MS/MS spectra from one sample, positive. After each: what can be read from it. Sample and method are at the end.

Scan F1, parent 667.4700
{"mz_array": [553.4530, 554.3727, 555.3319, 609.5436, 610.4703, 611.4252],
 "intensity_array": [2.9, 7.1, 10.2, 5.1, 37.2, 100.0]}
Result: Unassigned. RT 3583 s.

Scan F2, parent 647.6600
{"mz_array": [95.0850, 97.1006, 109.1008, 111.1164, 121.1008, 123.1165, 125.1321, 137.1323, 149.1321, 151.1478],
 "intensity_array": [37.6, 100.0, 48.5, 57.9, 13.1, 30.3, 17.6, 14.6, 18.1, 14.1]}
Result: Small ions: 151.1478 C11H19+, 149.1321 C11H17+, 137.1323 C10H17+, 125.1321 C9H17+, 123.1165 C9H15+, 121.1008 C9H13+, 111.1164 C8H15+, 109.1008 C8H13+, 97.1006 C7H13+, 95.0850 C7H11+. RT 4142 s.

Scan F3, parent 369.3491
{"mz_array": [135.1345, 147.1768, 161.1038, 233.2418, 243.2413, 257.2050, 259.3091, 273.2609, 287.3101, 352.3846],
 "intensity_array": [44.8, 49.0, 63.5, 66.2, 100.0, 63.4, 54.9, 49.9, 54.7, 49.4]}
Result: Unassigned. RT 4634 s.

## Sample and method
Species: Homo sapiens
Mass spectrometer: LTQ Orbitrap Velos
Sample metadata: material: primary human microvascular endothelial cells; treatment: icMERS-CoV infection; extract: MPLEx chloroform phase (lipids); time: 12 h; method: lipidomics, positive mode, HSS T3 column, LTQ Orbitrap Velos
Data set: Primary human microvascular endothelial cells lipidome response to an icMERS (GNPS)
